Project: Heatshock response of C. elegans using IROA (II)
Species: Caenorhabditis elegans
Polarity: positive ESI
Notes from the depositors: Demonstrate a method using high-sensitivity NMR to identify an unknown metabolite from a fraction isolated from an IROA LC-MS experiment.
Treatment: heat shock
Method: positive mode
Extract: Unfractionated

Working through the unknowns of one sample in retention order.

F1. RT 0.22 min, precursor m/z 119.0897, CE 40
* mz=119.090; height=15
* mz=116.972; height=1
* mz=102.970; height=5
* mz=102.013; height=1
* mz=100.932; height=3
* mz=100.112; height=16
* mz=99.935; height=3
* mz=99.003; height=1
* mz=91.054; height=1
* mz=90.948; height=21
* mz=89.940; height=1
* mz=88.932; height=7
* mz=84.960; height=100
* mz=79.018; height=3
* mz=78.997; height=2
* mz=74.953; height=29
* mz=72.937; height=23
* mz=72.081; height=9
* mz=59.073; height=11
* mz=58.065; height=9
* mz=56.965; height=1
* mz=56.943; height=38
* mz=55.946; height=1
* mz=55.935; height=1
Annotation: Not annotated. The spectrum may be mixed.

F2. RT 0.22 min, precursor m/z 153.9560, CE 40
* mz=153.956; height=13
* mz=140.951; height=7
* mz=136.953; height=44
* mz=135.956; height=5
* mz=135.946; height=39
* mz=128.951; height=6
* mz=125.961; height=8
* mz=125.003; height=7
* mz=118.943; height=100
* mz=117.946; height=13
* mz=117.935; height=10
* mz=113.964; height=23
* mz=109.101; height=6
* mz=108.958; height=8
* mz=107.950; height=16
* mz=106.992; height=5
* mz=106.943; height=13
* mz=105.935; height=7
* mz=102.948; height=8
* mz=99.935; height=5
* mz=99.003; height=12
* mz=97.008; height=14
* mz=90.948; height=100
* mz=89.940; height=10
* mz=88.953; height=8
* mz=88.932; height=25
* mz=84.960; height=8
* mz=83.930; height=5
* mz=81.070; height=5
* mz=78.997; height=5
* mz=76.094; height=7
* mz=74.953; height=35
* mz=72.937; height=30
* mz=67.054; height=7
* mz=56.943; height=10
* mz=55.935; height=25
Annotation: Reads as inorganic or metal-containing ion.

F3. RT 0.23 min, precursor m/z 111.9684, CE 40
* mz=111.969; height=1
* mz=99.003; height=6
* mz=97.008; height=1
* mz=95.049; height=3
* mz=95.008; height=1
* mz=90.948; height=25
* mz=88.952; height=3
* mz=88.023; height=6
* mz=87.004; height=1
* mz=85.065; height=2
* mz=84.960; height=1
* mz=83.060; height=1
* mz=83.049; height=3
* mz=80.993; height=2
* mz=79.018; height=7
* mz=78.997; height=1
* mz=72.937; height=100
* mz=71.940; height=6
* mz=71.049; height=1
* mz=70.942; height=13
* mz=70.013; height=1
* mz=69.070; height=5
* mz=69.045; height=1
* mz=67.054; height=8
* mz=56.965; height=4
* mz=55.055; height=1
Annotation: Not annotated.

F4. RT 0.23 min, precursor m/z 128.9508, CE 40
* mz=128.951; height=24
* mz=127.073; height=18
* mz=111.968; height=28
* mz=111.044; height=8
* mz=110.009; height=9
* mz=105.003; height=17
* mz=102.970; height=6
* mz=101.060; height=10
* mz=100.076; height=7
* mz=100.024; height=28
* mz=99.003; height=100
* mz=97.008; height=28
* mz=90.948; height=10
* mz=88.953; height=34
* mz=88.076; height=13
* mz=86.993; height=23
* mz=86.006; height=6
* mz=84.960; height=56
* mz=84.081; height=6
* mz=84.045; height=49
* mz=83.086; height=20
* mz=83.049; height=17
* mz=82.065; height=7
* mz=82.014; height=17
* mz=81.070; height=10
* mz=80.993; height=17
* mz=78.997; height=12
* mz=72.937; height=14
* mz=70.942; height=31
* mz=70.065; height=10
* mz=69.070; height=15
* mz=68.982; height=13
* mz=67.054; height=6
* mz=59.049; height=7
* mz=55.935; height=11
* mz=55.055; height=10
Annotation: Tentative composition C2H3Cl2O2+. This spectrum alone may not be enough to confirm it. Some main peaks are unassigned, so the spectrum may be mixed. The spectrum may be mixed.

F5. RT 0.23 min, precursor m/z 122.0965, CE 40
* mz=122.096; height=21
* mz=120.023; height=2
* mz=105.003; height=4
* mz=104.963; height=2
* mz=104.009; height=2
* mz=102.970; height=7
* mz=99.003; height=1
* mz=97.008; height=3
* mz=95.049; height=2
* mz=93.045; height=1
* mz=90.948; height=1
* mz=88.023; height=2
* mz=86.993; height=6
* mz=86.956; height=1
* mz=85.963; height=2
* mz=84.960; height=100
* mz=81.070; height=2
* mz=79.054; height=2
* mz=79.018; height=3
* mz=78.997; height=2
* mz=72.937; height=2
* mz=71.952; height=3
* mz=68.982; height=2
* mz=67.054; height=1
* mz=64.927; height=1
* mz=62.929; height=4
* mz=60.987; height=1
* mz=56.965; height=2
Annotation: Tentative composition C8H12N+. Some main peaks are unassigned, so the spectrum may be mixed. The spectrum may be mixed.

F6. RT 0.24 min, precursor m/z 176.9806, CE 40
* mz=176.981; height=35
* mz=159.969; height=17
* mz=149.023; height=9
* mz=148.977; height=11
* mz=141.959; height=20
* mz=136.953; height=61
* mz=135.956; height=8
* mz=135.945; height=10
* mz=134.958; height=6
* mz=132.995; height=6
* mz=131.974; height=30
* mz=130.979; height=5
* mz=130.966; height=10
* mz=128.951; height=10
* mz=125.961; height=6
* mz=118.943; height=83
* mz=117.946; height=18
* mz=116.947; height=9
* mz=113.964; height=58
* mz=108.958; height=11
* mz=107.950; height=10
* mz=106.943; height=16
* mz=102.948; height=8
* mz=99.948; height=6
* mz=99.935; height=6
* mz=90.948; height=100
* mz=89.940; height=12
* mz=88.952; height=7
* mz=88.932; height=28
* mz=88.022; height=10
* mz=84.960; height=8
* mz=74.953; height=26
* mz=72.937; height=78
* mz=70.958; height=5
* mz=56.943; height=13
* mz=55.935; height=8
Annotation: Reads as inorganic or metal-containing ion. The spectrum may be mixed.

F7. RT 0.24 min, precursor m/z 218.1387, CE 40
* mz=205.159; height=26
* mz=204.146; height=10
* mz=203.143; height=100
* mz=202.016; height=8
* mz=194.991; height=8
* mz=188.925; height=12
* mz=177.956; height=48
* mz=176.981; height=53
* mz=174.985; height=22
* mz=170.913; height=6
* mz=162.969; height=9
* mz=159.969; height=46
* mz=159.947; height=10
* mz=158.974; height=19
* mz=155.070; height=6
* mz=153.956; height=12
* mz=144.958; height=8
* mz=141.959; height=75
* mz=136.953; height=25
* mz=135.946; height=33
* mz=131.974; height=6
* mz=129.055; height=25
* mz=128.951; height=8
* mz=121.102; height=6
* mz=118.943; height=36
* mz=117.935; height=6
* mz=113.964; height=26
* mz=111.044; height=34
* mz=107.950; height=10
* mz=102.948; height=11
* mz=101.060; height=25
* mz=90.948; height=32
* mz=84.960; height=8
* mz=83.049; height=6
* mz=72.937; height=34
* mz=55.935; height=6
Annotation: Tentative composition C10H20NO4+. Some main peaks are unassigned, so the spectrum may be mixed.

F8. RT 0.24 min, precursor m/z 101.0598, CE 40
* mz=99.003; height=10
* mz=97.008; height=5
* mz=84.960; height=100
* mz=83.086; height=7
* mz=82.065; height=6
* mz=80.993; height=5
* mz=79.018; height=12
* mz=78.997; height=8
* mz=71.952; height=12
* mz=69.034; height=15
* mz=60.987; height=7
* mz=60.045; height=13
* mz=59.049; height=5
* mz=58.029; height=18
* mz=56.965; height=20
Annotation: Tentative composition C5H9O2+. This spectrum alone may not be enough to confirm it. The spectrum may be mixed.

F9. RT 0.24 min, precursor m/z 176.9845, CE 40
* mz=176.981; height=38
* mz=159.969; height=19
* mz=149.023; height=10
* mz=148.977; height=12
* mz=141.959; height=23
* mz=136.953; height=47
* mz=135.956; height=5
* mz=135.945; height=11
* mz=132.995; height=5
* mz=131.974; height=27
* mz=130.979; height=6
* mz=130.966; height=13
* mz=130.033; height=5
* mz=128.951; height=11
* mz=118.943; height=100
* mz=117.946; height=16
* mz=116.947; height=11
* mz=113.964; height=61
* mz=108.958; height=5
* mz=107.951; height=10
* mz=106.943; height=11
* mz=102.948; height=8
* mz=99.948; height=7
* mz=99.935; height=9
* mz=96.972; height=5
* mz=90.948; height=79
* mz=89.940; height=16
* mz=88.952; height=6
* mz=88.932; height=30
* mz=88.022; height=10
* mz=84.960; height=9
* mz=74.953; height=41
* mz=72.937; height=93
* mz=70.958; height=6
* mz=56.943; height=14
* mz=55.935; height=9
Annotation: Reads as inorganic or metal-containing ion. The spectrum may be mixed.

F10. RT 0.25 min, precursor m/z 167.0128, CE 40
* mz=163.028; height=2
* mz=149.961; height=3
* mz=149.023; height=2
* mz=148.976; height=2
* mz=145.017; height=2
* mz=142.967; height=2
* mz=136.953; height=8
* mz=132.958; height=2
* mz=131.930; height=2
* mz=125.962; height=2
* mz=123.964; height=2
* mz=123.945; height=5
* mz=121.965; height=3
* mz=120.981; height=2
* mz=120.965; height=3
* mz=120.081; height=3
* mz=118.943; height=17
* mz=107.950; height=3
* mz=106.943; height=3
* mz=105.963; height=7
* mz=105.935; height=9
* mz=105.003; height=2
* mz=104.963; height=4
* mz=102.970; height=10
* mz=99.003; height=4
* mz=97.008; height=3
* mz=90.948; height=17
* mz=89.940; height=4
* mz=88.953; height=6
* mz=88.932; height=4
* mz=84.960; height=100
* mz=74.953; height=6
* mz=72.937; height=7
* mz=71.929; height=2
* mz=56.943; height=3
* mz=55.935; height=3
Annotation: Reads as inorganic or metal-containing ion. The spectrum may be mixed.

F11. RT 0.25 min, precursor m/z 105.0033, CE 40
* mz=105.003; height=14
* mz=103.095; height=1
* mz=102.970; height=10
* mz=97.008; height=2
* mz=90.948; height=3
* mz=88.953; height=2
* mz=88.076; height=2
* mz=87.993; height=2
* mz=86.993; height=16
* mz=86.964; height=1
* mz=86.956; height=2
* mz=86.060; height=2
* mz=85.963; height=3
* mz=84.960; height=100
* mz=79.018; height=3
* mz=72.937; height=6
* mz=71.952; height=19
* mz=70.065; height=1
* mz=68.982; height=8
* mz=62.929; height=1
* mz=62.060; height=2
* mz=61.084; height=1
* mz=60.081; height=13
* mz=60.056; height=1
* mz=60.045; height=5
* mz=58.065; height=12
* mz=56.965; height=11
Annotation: No confident match or formula. The spectrum may be mixed.

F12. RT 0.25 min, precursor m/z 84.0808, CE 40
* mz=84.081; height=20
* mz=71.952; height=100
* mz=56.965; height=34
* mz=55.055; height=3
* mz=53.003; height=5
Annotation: Tentative composition C5H10N+. Some main peaks are unassigned, so the spectrum may be mixed.

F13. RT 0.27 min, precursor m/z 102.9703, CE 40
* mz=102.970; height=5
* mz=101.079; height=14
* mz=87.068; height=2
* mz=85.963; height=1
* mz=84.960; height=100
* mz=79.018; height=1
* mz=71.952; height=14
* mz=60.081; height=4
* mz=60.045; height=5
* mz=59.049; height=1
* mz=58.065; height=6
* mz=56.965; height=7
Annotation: Reads as inorganic or metal-containing ion.

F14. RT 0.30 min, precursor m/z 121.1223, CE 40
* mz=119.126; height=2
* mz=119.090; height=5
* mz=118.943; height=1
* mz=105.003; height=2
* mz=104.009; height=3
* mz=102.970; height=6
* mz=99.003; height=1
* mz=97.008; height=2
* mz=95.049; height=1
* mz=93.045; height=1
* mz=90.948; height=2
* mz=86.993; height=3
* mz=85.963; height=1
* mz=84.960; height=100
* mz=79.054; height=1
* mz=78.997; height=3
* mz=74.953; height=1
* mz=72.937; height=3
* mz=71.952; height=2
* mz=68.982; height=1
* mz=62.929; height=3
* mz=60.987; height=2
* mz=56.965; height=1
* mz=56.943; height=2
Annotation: Tentative composition C6H17O2+. Another ion of the same compound would help confirm this. Some main peaks are unassigned, so the spectrum may be mixed. The spectrum may be mixed.

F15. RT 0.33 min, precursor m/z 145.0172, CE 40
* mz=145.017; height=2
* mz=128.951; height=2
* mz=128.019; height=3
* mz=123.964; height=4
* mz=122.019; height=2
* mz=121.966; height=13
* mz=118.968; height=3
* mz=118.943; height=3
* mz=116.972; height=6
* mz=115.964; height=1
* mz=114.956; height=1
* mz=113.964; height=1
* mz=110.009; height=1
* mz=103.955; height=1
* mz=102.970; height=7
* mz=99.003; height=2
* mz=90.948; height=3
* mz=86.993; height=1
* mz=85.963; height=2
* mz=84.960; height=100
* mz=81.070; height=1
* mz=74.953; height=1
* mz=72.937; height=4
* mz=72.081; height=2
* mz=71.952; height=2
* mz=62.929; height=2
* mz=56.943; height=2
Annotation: Reads as inorganic or metal-containing ion. The spectrum may be mixed.

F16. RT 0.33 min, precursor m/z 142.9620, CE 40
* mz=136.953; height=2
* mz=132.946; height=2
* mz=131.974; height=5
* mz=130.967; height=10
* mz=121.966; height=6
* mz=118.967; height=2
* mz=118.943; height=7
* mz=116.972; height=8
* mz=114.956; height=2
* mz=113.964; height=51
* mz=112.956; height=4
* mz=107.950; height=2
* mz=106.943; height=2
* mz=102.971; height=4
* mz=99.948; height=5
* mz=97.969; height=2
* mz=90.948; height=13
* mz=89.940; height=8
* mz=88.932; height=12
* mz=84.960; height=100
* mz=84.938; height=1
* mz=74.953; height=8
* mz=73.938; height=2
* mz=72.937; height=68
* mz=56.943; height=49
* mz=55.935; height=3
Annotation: Reads as inorganic or metal-containing ion. The spectrum may be mixed.
